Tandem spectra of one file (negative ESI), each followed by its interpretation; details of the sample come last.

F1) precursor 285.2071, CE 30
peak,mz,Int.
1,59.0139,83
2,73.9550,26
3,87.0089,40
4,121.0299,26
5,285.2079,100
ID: Best ion formula, uncertain: C16H29O4-. Confidence 0.73. The spectrum may be mixed. Eluted at 5.6 min.
Peak formulas, by exact mass: 285.2079: C16H29O4- (precursor); 121.0299: C7H5O2- loss of C9H24O2; 87.0089: C3H3O3- loss of C13H26O; 59.0139: C2H3O2-

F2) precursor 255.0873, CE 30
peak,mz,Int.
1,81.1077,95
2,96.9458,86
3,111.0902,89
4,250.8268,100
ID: Composition C12H15O6-; not identified further. A better scan would help confirm this. The spectrum may be mixed. Eluted at 5.6 min.

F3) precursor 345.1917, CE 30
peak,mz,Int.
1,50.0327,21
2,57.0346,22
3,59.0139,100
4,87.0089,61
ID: Best ion formula, uncertain: C17H29O7-. Confidence 0.53. The spectrum may be mixed. Eluted at 5.6 min.
Peak formulas, by exact mass: 87.0089: C3H3O3-; 59.0139: C2H3O2-; 57.0346: C3H5O-

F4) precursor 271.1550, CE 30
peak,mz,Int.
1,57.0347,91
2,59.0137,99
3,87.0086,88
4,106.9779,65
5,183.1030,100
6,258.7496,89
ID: Best ion formula, uncertain: C14H23O5-. Confidence 0.61. The spectrum may be mixed. Eluted at 5.6 min.
Peak formulas, by exact mass: 183.1030: C10H15O3- loss of C4H8O2; 87.0086: C3H3O3- loss of C11H20O2; 59.0137: C2H3O2-; 57.0347: C3H5O-

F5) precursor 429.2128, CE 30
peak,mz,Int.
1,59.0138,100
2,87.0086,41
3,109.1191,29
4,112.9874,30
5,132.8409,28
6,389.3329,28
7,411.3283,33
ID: Best ion formula, uncertain: C21H33O9-. A better scan would help confirm this. Confidence 0.79. The spectrum may be mixed. Eluted at 5.6 min.
Peak formulas, by exact mass: 112.9874: C4HO4-; 87.0086: C3H3O3-; 59.0138: C2H3O2-

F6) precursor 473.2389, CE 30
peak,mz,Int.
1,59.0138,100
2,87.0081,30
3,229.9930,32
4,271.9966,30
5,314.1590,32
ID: Best ion formula, uncertain: C23H37O10-. A better scan would help confirm this. Confidence 0.83. The spectrum may be mixed. Eluted at 5.6 min.
Peak formulas, by exact mass: 87.0081: C3H3O3-; 59.0138: C2H3O2-

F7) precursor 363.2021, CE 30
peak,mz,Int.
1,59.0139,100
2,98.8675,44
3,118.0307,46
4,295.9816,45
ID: Composition C17H31O8-; not identified further. A better scan would help confirm this. Some main peaks are unassigned, so the spectrum may be mixed. The spectrum may be mixed. Eluted at 5.6 min.

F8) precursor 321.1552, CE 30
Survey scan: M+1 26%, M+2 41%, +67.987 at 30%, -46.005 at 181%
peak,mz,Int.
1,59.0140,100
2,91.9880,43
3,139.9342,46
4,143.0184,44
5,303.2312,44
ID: Best ion formula, uncertain: C14H25O8-. Eluted at 5.6 min.

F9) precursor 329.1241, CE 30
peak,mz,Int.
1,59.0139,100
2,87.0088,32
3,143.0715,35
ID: Best ion formula, uncertain: C15H21O8-. A better scan would help confirm this. Confidence 0.81. The spectrum may be mixed. Eluted at 5.6 min.
Peak formulas, by exact mass: 143.0715: C7H11O3- loss of C8H10O5; 87.0088: C3H3O3-; 59.0139: C2H3O2-

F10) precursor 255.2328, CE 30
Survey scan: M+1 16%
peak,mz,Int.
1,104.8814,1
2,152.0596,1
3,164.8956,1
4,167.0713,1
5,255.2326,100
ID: Best ion formula, uncertain: C16H31O2-. A better scan would help confirm this. Eluted at 5.6 min.

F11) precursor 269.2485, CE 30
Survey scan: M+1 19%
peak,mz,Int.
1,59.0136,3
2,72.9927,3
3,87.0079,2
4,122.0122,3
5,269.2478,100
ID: Best ion formula, uncertain: C17H33O2-. A better scan would help confirm this. Eluted at 5.6 min.

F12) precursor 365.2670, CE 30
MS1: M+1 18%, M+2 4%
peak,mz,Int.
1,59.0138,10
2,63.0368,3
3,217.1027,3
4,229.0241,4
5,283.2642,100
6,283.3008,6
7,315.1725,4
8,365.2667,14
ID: Best ion formula, uncertain: C20H38NaO4-. Another ion of the same compound would help confirm this. Confidence 0.83. Eluted at 5.6 min.
Peak formulas, by exact mass: 365.2667: C20H38NaO4- (precursor); 283.2642: C18H35O2- loss of C2H3NaO2; 59.0138: C2H3O2-

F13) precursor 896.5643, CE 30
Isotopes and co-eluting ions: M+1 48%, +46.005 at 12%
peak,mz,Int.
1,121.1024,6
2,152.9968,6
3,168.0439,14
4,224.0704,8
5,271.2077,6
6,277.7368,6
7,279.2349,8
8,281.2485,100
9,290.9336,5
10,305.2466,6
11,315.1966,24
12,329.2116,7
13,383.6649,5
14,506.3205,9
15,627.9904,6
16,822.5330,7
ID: Likely formula C46H80NO10P ([M+CH3COO]-, ion C48H83NO12P-). Confidence 0.75. Eluted at 5.6 min.
Structure candidates for C46H80NO10P [M+CH3COO]-, most likely first: CCCCCCCCC=CCCCCCCCC(=O)OCC(COP(=O)([O-])OCC[N+](C)(C)C)OC(=O)CCCC=CCC1C=CC(=O)C1C=CC(O)CCCCC (14%); CCCCCCC=CCCCCCCCCCC(=O)OC(COC(=O)CCCC=CCC1C=CC(=O)C1C=CC(O)CCCCC)COP(=O)([O-])OCC[N+](C)(C)C (7%); something else (79%)
Peak formulas, by exact mass: 329.2116: C21H29O3-; 315.1966: C20H27O3-; 281.2485: C18H33O2-; 168.0439: C4H11NO4P-; 152.9968: C3H6O5P-; 121.1024: C9H13-

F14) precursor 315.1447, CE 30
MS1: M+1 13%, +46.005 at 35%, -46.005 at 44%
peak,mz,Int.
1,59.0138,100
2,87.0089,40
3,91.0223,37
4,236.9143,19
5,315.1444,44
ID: Composition C15H23O7-; not identified further. A better scan would help confirm this. Confidence 0.93. Eluted at 5.6 min.
Peak formulas, by exact mass: 315.1444: C15H23O7- (precursor); 87.0089: C3H3O3-; 59.0138: C2H3O2-

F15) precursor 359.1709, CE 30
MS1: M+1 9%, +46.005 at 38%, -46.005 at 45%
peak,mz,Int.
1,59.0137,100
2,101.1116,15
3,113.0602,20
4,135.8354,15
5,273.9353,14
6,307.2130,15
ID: Best ion formula, uncertain: C17H27O8-. Confidence 0.65. Eluted at 5.6 min.
Peak formulas, by exact mass: 113.0602: C6H9O2-; 59.0137: C2H3O2-

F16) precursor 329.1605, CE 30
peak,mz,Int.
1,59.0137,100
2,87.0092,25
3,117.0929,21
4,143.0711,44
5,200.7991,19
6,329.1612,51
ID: Best ion formula, uncertain: C16H25O7-. Confidence 0.64. The spectrum may be mixed. Eluted at 5.6 min.
Peak formulas, by exact mass: 329.1612: C16H25O7- (precursor); 143.0711: C7H11O3- loss of C9H14O4; 117.0929: C6H13O2-; 87.0092: C3H3O3-; 59.0137: C2H3O2-

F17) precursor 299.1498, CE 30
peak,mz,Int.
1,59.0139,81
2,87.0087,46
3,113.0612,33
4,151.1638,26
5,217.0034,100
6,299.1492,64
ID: Best ion formula, uncertain: C15H23O6-. Another ion of the same compound would help confirm this. Confidence 0.89. The spectrum may be mixed. Eluted at 5.6 min.
Peak formulas, by exact mass: 299.1492: C15H23O6- (precursor); 113.0612: C6H9O2- loss of C9H14O4; 87.0087: C3H3O3-; 59.0139: C2H3O2-

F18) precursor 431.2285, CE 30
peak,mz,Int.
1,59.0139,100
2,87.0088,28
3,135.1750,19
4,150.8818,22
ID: Composition C21H35O9-; not identified further. A better scan would help confirm this. Confidence 0.98. The spectrum may be mixed. Eluted at 5.6 min.
Peak formulas, by exact mass: 87.0088: C3H3O3-; 59.0139: C2H3O2-

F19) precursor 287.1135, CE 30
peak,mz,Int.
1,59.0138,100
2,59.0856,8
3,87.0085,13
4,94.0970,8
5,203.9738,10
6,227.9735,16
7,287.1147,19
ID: Best ion formula, uncertain: C13H19O7-. Confidence 0.56. The spectrum may be mixed. Eluted at 5.6 min.
Peak formulas, by exact mass: 287.1147: C13H19O7- (precursor); 87.0085: C3H3O3-; 59.0856: C4H11-; 59.0138: C2H3O2-

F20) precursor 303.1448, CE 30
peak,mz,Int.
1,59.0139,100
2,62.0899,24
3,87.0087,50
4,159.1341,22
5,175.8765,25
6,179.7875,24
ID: Composition C14H23O7-; not identified further. A better scan would help confirm this. Confidence 0.96. The spectrum may be mixed. Eluted at 5.6 min.
Peak formulas, by exact mass: 87.0087: C3H3O3-; 59.0139: C2H3O2-

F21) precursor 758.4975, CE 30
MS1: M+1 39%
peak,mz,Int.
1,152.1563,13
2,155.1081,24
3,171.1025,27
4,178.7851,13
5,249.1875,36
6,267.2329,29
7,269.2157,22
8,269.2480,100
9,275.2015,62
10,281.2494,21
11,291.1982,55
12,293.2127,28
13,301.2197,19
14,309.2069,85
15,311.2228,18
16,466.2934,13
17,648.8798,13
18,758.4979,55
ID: Best ion formula, uncertain: C40H73NO10P-. Confidence 0.77. Eluted at 5.6 min.
Peak formulas, by exact mass: 758.4979: C40H73NO10P- (precursor); 466.2934: C22H45NO7P-; 311.2228: C18H31O4-; 309.2069: C18H29O4-; 293.2127: C18H29O3-; 281.2494: C18H33O2-; 275.2015: C18H27O2-; 269.2480: C17H33O2-; 269.2157: C19H27N-•; 267.2329: C17H31O2-; 171.1025: C9H15O3-; 155.1081: C9H15O2-

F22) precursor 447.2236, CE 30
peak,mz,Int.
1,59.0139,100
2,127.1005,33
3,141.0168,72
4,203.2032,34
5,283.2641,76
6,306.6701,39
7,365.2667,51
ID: Best ion formula, uncertain: C21H35O10-. A better scan would help confirm this. The spectrum may be mixed. Eluted at 5.7 min.

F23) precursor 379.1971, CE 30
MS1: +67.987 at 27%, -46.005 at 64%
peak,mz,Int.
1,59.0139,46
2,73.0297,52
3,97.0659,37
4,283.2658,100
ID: Best ion formula, uncertain: C17H31O9-. Confidence 0.60. Eluted at 5.7 min.
Peak formulas, by exact mass: 97.0659: C6H9O-; 73.0297: C3H5O2-; 59.0139: C2H3O2-

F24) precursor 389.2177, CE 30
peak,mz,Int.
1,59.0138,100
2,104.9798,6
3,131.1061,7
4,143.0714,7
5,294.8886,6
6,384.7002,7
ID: Best ion formula, uncertain: C19H33O8-. Confidence 0.56. The spectrum may be mixed. Eluted at 5.7 min.
Peak formulas, by exact mass: 143.0714: C7H11O3-; 59.0138: C2H3O2-

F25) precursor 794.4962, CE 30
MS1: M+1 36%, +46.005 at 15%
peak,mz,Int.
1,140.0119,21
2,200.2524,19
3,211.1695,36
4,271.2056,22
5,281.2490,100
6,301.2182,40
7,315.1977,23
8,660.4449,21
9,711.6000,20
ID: Best ion formula, uncertain: C43H73NO10P-. Class: Glycerophospholipids. A better scan would help confirm this. Confidence 0.69. Eluted at 5.7 min.
Peak formulas, by exact mass: 281.2490: C18H33O2-; 211.1695: C13H23O2-; 140.0119: C2H7NO4P-

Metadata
Species: Caenorhabditis elegans
Acquired on: Thermo Orbitrap ID-X Tribrid
Study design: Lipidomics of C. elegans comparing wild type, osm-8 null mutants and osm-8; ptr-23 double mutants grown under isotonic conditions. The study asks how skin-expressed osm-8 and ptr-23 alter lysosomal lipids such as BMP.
Sample metadata: material: whole worms (day 1 adults); time: day 1 adult; medium: NGM plates with OP50, 51 mM NaCl; genotype: wild type; method: negative mode lipidomics, C18
Data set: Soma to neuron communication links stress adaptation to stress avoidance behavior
